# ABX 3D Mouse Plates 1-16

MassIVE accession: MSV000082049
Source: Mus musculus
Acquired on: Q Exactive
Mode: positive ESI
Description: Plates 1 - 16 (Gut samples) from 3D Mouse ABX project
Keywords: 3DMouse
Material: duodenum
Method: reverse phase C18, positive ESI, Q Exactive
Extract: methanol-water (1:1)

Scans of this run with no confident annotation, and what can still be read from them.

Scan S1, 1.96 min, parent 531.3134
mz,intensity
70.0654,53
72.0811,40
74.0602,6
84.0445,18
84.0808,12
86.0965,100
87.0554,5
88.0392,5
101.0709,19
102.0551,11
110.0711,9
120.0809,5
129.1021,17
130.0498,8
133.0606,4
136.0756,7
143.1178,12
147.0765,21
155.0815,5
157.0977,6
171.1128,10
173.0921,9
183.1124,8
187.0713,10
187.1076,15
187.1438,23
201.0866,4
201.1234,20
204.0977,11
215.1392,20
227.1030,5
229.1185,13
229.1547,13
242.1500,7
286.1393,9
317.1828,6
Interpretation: Low-mass fragments fit 173.0921 C7H13N2O3+, 171.1128 C8H15N2O2+, 157.0977 C7H13N2O2+, 147.0765 C5H11N2O3+, 143.1178 C7H15N2O+, 136.0756 C8H10NO+, 130.0498 C5H8NO3+, 120.0809 C8H10N+, 110.0711 C5H8N3+, 102.0551 C4H8NO2+, 101.0709 C4H9N2O+, 88.0392 C3H6NO2+, 86.0965 C5H12N+, 84.0808 C5H10N+, 84.0445 C4H6NO+, 74.0602 C3H8NO+, 72.0811 C4H10N+, 70.0654 C4H8N+. Often a marker: 86.0965 (leucine or isoleucine immonium), 84.0445 (glutamate or glutamine fragment), 70.0654 (proline immonium); isomers are possible. Formula candidates: C23H43N6O8+ (100% of fragment height). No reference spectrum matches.

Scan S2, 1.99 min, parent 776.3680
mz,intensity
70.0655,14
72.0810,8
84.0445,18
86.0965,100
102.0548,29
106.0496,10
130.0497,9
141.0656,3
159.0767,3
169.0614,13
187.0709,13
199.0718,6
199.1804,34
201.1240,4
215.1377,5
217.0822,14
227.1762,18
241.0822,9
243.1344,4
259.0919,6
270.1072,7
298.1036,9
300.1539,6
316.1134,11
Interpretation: Low-mass fragments fit 130.0497 C5H8NO3+, 106.0496 C3H8NO3+, 102.0548 C4H8NO2+, 86.0965 C5H12N+, 84.0445 C4H6NO+, 72.0810 C4H10N+, 70.0655 C4H8N+. Often a marker: 86.0965 (leucine or isoleucine immonium), 84.0445 (glutamate or glutamine fragment); isomers are possible. Formula: undetermined. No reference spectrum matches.

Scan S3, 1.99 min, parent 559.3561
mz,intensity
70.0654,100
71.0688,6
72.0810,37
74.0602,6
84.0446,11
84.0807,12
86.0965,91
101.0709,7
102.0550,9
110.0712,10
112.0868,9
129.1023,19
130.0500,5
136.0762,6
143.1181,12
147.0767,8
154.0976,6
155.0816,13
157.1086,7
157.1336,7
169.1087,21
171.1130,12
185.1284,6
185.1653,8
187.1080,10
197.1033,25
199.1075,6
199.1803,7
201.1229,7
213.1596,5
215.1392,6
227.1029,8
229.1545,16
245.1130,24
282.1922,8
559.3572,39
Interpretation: Ion C24H47N8O7+, likely [M+H]+ of C24H46N8O7; structure open. A better scan would help confirm this. Estimated probability 0.89.
Peak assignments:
  70.0654 = C4H8N+
  72.0810 = C4H10N+
  74.0602 = C3H8NO+
  84.0446 = C4H6NO+
  84.0807 = C5H10N+
  86.0965 = C5H12N+
  101.0709 = C4H9N2O+
  102.0550 = C4H8NO2+
  110.0712 = C5H8N3+
  112.0868 = C5H10N3+
  130.0500 = C5H8NO3+
  136.0762 = C8H10NO+
  143.1181 = C7H15N2O+
  147.0767 = C5H11N2O3+
  154.0976 = C7H12N3O+
  155.0816 = C7H11N2O2+
  157.1086 = C6H13N4O+
  157.1336 = C8H17N2O+
  169.1087 = C7H13N4O+
  171.1130 = C8H15N2O2+
  185.1284 = C9H17N2O2+
  185.1653 = C10H21N2O+
  187.1080 = C8H15N2O3+
  197.1033 = C8H13N4O2+
  199.1803 = C11H23N2O+
  201.1229 = C9H17N2O3+
  213.1596 = C11H21N2O2+
  215.1392 = C10H19N2O3+
  227.1029 = C10H15N2O4+
  229.1545 = C11H21N2O3+
  245.1130 = C10H17N2O5+
  559.3572 = precursor

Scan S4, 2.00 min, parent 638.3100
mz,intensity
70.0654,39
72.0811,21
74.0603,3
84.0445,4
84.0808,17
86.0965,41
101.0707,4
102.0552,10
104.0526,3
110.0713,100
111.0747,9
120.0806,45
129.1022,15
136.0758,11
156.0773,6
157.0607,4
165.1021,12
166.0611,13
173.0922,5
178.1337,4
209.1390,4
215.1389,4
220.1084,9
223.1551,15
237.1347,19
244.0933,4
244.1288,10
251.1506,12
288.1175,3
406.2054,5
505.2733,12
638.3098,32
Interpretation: Best ion formula, uncertain: C26H45N7NaO10+. Another ion of the same compound would help confirm this. Estimated probability 0.50.
Peak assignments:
  70.0654 = C4H8N+
  72.0811 = C4H10N+
  84.0808 = C5H10N+
  86.0965 = C5H12N+
  101.0707 = C4H9N2O+
  102.0552 = C4H8NO2+
  110.0713 = C5H8N3+
  120.0806 = C8H10N+
  136.0758 = C8H10NO+
  156.0773 = C6H10N3O2+
  157.0607 = C6H9N2O3+
  165.1021 = C9H13N2O+
  166.0611 = C7H8N3O2+
  173.0922 = C7H13N2O3+
  215.1389 = C10H19N2O3+
  220.1084 = C11H14N3O2+
  223.1551 = C11H19N4O+
  237.1347 = C11H17N4O2+
  251.1506 = C12H19N4O2+
  638.3098 = precursor

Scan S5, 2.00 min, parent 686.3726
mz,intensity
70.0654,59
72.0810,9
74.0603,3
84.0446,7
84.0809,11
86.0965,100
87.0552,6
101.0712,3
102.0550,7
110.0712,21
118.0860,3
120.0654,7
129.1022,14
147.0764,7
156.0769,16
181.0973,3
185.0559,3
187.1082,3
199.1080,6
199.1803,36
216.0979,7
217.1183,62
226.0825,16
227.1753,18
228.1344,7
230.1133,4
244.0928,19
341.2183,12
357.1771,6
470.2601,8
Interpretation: Best ion formula, uncertain: C30H52N7O11+. The call may need more than this one scan. Estimated probability 0.66.
Peak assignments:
  70.0654 = C4H8N+
  72.0810 = C4H10N+
  84.0446 = C4H6NO+
  84.0809 = C5H10N+
  86.0965 = C5H12N+
  87.0552 = C3H7N2O+
  102.0550 = C4H8NO2+
  110.0712 = C5H8N3+
  120.0654 = C4H10NO3+
  147.0764 = C5H11N2O3+
  156.0769 = C6H10N3O2+
  199.1080 = C9H15N2O3+
  199.1803 = C11H23N2O+
  216.0979 = C8H14N3O4+
  217.1183 = C9H17N2O4+
  226.0825 = C9H12N3O4+
  227.1753 = C12H23N2O2+
  228.1344 = C10H18N3O3+
  244.0928 = C9H14N3O5+
  357.1771 = C15H25N4O6+

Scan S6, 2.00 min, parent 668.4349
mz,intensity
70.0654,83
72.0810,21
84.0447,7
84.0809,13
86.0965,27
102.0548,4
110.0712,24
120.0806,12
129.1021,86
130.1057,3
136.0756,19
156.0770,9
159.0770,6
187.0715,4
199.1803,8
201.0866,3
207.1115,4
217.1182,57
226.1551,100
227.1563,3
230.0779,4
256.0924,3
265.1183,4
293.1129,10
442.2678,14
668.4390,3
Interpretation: Low-mass fragments fit 156.0770 C6H10N3O2+, 136.0756 C8H10NO+, 120.0806 C8H10N+, 110.0712 C5H8N3+, 86.0965 C5H12N+, 84.0809 C5H10N+, 84.0447 C4H6NO+, 72.0810 C4H10N+, 70.0654 C4H8N+. Often a marker: 136.0756 (tyrosine immonium), 110.0712 (histidine immonium), 86.0965 (leucine or isoleucine immonium); isomers are possible. Formula: undetermined. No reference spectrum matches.

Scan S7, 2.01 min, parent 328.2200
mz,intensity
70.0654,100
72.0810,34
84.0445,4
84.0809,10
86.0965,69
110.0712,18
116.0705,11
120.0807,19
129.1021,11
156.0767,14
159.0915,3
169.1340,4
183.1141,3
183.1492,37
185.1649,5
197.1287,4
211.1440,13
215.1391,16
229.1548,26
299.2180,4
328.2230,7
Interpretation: Ion C16H30N3O4+, likely [M+H]+ of C16H29N3O4; structure open. Estimated probability 0.72.
Peak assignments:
  70.0654 = C4H8N+
  72.0810 = C4H10N+
  84.0445 = C4H6NO+
  84.0809 = C5H10N+
  86.0965 = C5H12N+
  110.0712 = C5H8N3+
  116.0705 = C5H10NO2+
  120.0807 = C8H10N+
  156.0767 = C6H10N3O2+
  183.1492 = C10H19N2O+
  185.1649 = C10H21N2O+
  211.1440 = C11H19N2O2+
  215.1391 = C10H19N2O3+
  229.1548 = C11H21N2O3+ (loss of C5H9NO)
  328.2230 = precursor

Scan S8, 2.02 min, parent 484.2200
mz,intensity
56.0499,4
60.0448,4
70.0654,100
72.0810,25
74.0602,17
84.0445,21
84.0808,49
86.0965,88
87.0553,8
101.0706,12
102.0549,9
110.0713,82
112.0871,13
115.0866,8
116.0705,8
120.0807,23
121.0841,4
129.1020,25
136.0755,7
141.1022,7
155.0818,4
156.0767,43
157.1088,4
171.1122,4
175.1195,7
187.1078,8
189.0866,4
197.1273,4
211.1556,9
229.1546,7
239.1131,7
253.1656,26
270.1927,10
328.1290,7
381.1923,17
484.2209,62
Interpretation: Low-mass fragments fit 156.0767 C6H10N3O2+, 141.1022 C7H13N2O+, 136.0755 C8H10NO+, 120.0807 C8H10N+, 116.0705 C5H10NO2+, 115.0866 C5H11N2O+, 112.0871 C5H10N3+, 110.0713 C5H8N3+, 102.0549 C4H8NO2+, 101.0706 C4H9N2O+, 87.0553 C3H7N2O+, 86.0965 C5H12N+, 84.0808 C5H10N+, 84.0445 C4H6NO+, 74.0602 C3H8NO+, 72.0810 C4H10N+, 70.0654 C4H8N+. Often a marker: 120.0807 (phenylalanine immonium), 110.0713 (histidine immonium), 86.0965 (leucine or isoleucine immonium); isomers are possible. Formula: undetermined. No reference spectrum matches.

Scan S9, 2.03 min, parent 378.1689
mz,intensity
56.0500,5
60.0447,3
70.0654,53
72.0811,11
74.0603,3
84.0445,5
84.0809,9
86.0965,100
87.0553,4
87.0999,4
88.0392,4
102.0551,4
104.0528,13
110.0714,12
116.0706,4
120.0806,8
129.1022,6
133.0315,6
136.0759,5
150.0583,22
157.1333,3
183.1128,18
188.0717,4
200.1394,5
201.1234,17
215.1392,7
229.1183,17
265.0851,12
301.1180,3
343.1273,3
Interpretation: Ion C15H28N3O6S+, likely [M+H]+ of C15H27N3O6S; structure open. Likely class: Polypeptides. Estimated probability 0.98.
Peak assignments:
  56.0500 = C3H6N+
  70.0654 = C4H8N+
  72.0811 = C4H10N+
  84.0445 = C4H6NO+
  84.0809 = C5H10N+
  86.0965 = C5H12N+
  104.0528 = C4H10NS+
  110.0714 = C5H8N3+
  116.0706 = C5H10NO2+
  120.0806 = C8H10N+
  133.0315 = C5H9O2S+
  136.0759 = C8H10NO+
  150.0583 = C5H12NO2S+
  183.1128 = C9H15N2O2+
  200.1394 = C9H18N3O2+
  201.1234 = C9H17N2O3+
  215.1392 = C10H19N2O3+
  229.1183 = C10H17N2O4+
  265.0851 = C9H17N2O5S+
Structure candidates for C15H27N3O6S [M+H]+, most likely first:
  Ile-Asp-Met, CCC(C)C(N)C(=O)NC(CC(=O)O)C(=O)NC(CCSC)C(=O)O (0.07)
  Leu-Asp-Met, CSCCC(NC(=O)C(CC(=O)O)NC(=O)C(N)CC(C)C)C(=O)O (0.04)
  not listed (0.89)

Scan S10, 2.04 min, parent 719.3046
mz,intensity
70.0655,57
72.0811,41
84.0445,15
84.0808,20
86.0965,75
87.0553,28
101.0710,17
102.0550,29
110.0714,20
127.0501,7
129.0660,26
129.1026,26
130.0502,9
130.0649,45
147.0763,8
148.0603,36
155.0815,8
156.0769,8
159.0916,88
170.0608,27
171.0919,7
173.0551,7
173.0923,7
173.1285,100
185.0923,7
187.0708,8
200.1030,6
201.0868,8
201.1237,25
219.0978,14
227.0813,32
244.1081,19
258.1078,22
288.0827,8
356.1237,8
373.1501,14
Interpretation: Low-mass fragments fit 173.1285 C8H17N2O2+, 173.0923 C7H13N2O3+, 173.0551 C6H9N2O4+, 171.0919 C11H11N2+, 159.0916 C10H11N2+, 156.0769 C6H10N3O2+, 155.0815 C7H11N2O2+, 147.0763 C5H11N2O3+, 130.0649 C9H8N+, 130.0502 C5H8NO3+, 129.0660 C5H9N2O2+, 127.0501 C5H7N2O2+, 110.0714 C5H8N3+, 102.0550 C4H8NO2+, 101.0710 C4H9N2O+, 87.0553 C3H7N2O+, 86.0965 C5H12N+, 84.0808 C5H10N+, 84.0445 C4H6NO+, 72.0811 C4H10N+, 70.0655 C4H8N+. Often a marker: 159.0916 (tryptophan immonium), 130.0649 (indole methylene), 110.0714 (histidine immonium); isomers are possible. Formula: undetermined. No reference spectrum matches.

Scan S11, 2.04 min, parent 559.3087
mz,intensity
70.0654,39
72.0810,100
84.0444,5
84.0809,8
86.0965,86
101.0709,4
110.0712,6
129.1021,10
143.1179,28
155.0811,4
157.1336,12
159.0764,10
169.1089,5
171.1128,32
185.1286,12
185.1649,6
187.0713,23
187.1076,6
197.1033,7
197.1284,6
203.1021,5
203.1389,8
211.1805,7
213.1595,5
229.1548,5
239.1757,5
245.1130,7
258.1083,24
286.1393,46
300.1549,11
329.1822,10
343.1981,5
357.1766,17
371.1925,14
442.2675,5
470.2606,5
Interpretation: Best ion formula, uncertain: C24H43N6O9+. Estimated probability 0.69.
Peak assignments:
  70.0654 = C4H8N+
  72.0810 = C4H10N+
  84.0444 = C4H6NO+
  84.0809 = C5H10N+
  86.0965 = C5H12N+
  101.0709 = C4H9N2O+
  110.0712 = C5H8N3+
  143.1179 = C7H15N2O+
  155.0811 = C7H11N2O2+
  157.1336 = C8H17N2O+
  159.0764 = C6H11N2O3+
  169.1089 = C7H13N4O+
  171.1128 = C8H15N2O2+
  185.1286 = C9H17N2O2+
  185.1649 = C10H21N2O+
  187.0713 = C7H11N2O4+
  187.1076 = C8H15N2O3+
  197.1033 = C8H13N4O2+
  197.1284 = C10H17N2O2+
  203.1021 = C8H15N2O4+
  203.1389 = C9H19N2O3+
  211.1805 = C12H23N2O+
  213.1595 = C11H21N2O2+
  229.1548 = C11H21N2O3+
  239.1757 = C13H23N2O2+
  245.1130 = C10H17N2O5+
  258.1083 = C10H16N3O5+
  286.1393 = C12H20N3O5+
  300.1549 = C13H22N3O5+
  329.1822 = C14H25N4O5+
  343.1981 = C15H27N4O5+
  357.1766 = C15H25N4O6+
  371.1925 = C16H27N4O6+
  470.2606 = C21H36N5O7+ (loss of C3H7NO2)

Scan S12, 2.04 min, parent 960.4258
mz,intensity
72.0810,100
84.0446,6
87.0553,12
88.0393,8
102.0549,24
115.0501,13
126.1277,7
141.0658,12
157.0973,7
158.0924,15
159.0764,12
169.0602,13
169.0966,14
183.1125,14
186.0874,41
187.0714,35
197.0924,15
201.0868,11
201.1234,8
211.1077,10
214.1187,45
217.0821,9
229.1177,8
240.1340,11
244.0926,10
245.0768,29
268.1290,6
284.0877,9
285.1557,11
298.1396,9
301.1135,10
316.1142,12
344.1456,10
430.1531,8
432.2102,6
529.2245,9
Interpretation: Ion C38H62N11O18+, likely [M+H]+ of C38H61N11O18; structure open. Estimated probability 0.80.
Peak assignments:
  72.0810 = C4H10N+
  84.0446 = C4H6NO+
  87.0553 = C3H7N2O+
  88.0393 = C3H6NO2+
  102.0549 = C4H8NO2+
  115.0501 = C4H7N2O2+
  126.1277 = C8H16N+
  141.0658 = C6H9N2O2+
  157.0973 = C7H13N2O2+
  158.0924 = C6H12N3O2+
  159.0764 = C6H11N2O3+
  169.0602 = C7H9N2O3+
  169.0966 = C8H13N2O2+
  183.1125 = C9H15N2O2+
  186.0874 = C7H12N3O3+
  187.0714 = C7H11N2O4+
  197.0924 = C9H13N2O3+
  201.0868 = C8H13N2O4+
  201.1234 = C9H17N2O3+
  211.1077 = C10H15N2O3+
  214.1187 = C9H16N3O3+
  217.0821 = C8H13N2O5+
  229.1177 = C10H17N2O4+
  240.1340 = C11H18N3O3+
  244.0926 = C9H14N3O5+
  245.0768 = C9H13N2O6+
  268.1290 = C12H18N3O4+
  284.0877 = C11H14N3O6+
  285.1557 = C12H21N4O4+
  298.1396 = C13H20N3O5+

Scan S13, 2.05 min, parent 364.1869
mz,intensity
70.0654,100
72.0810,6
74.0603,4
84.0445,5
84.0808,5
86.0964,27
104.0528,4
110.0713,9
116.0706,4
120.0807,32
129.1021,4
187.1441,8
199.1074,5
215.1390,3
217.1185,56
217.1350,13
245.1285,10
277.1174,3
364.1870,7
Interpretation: [M+H]+ of C18H25N3O5; a weak lead is Thr-Pro-Phe, CC(O)C(N)C(=O)N1CCCC1C(=O)NC(Cc1ccccc1)C(=O)O or something close to it. Likely class: Polypeptides. A better scan would help confirm this. Estimated probability 0.64.
Peak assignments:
  70.0654 = C4H8N+
  72.0810 = C4H10N+
  74.0603 = C3H8NO+
  84.0445 = C4H6NO+
  84.0808 = C5H10N+
  86.0964 = C5H12N+
  110.0713 = C5H8N3+
  116.0706 = C5H10NO2+
  120.0807 = C8H10N+
  187.1441 = C9H19N2O2+
  199.1074 = C9H15N2O3+
  217.1185 = C9H17N2O4+
  245.1285 = C14H17N2O2+
  364.1870 = precursor
Structure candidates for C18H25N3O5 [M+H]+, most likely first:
  Thr-Pro-Phe, CC(O)C(N)C(=O)N1CCCC1C(=O)NC(Cc1ccccc1)C(=O)O (0.64)
  not listed (0.36)

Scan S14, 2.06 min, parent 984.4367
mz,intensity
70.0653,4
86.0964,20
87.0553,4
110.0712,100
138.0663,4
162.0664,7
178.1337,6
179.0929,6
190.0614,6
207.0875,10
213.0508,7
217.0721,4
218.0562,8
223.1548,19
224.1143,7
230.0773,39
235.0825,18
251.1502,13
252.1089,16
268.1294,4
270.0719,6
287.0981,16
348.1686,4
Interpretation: Low-mass fragments fit 110.0712 C5H8N3+, 86.0964 C5H12N+. Often a marker: 110.0712 (histidine immonium); isomers are possible. Formula: undetermined. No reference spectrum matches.

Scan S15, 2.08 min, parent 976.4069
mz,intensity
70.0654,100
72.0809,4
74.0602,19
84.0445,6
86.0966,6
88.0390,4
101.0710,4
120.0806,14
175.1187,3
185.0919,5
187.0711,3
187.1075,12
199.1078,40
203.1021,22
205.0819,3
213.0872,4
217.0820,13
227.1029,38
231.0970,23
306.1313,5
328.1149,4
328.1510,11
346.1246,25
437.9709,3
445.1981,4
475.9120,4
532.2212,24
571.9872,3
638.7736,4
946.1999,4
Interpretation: Low-mass fragments fit 120.0806 C8H10N+, 86.0966 C5H12N+, 84.0445 C4H6NO+, 74.0602 C3H8NO+, 70.0654 C4H8N+. Often a marker: 70.0654 (proline immonium); isomers are possible. Formula: undetermined. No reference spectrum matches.

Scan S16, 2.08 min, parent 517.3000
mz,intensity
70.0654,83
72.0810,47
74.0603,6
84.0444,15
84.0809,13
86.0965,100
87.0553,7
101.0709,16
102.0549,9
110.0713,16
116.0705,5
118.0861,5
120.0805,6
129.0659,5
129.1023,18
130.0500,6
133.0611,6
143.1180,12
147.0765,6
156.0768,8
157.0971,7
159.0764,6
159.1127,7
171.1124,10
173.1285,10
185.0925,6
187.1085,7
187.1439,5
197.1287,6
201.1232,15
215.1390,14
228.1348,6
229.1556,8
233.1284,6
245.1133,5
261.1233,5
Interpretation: Best ion formula, uncertain: C22H41N6O8+. Estimated probability 0.73.
Peak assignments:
  70.0654 = C4H8N+
  72.0810 = C4H10N+
  74.0603 = C3H8NO+
  84.0444 = C4H6NO+
  84.0809 = C5H10N+
  86.0965 = C5H12N+
  87.0553 = C3H7N2O+
  101.0709 = C4H9N2O+
  102.0549 = C4H8NO2+
  110.0713 = C5H8N3+
  116.0705 = C5H10NO2+
  118.0861 = C5H12NO2+
  120.0805 = C8H10N+
  129.0659 = C5H9N2O2+
  130.0500 = C5H8NO3+
  133.0611 = C4H9N2O3+
  143.1180 = C7H15N2O+
  147.0765 = C5H11N2O3+
  156.0768 = C6H10N3O2+
  157.0971 = C7H13N2O2+
  159.0764 = C6H11N2O3+
  159.1127 = C7H15N2O2+
  171.1124 = C8H15N2O2+
  173.1285 = C8H17N2O2+
  185.0925 = C8H13N2O3+
  187.1085 = C8H15N2O3+
  187.1439 = C9H19N2O2+
  197.1287 = C10H17N2O2+
  201.1232 = C9H17N2O3+
  215.1390 = C10H19N2O3+
  228.1348 = C10H18N3O3+
  229.1556 = C11H21N2O3+
  233.1284 = C13H17N2O2+
  245.1133 = C10H17N2O5+
  261.1233 = C14H17N2O3+
